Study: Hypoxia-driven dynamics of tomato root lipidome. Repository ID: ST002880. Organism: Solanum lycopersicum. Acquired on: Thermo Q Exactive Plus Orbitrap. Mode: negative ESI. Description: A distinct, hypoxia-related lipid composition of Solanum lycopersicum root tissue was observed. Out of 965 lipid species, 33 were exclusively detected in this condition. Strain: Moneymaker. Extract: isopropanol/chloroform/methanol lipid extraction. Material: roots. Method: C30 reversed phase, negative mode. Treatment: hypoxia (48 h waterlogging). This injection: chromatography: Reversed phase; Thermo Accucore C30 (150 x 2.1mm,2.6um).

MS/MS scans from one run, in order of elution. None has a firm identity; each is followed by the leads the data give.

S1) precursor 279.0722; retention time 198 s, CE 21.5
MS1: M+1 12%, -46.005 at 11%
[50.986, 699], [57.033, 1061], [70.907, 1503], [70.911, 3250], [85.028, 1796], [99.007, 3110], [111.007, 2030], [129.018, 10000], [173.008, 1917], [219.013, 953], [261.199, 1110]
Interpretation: Composition C10H15O9-; not identified further.

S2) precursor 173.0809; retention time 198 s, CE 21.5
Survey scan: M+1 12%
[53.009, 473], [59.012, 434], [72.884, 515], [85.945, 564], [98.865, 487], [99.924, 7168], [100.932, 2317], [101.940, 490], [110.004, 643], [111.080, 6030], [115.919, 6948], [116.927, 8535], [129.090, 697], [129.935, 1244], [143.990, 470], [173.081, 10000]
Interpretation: Likely inorganic or metal-containing ion. (p = 0.80)

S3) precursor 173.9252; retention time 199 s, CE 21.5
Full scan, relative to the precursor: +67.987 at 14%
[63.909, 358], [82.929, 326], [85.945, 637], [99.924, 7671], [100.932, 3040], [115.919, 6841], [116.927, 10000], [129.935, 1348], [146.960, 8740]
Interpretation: Likely inorganic or metal-containing ion. (p = 0.80)

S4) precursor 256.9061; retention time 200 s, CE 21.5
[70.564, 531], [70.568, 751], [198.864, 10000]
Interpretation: Likely inorganic or metal-containing ion. This scan alone may not settle the call. (p = 0.78)

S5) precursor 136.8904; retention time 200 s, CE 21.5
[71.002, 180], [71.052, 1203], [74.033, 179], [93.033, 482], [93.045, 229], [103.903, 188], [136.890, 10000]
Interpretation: Likely inorganic or metal-containing ion. This scan alone may not settle the call. (p = 0.78)

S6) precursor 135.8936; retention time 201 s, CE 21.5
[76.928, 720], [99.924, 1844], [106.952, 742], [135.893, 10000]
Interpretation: Likely inorganic or metal-containing ion. This scan alone may not settle the call. (p = 0.76)

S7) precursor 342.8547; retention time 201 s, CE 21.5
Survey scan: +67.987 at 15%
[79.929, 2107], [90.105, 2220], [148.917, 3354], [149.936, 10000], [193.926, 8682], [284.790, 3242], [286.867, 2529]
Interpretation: Likely inorganic or metal-containing ion. (p = 0.80)

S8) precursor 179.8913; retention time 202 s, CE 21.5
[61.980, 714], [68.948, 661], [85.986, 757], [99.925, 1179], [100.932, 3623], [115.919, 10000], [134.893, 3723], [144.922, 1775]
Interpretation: Likely inorganic or metal-containing ion. (p = 0.80)
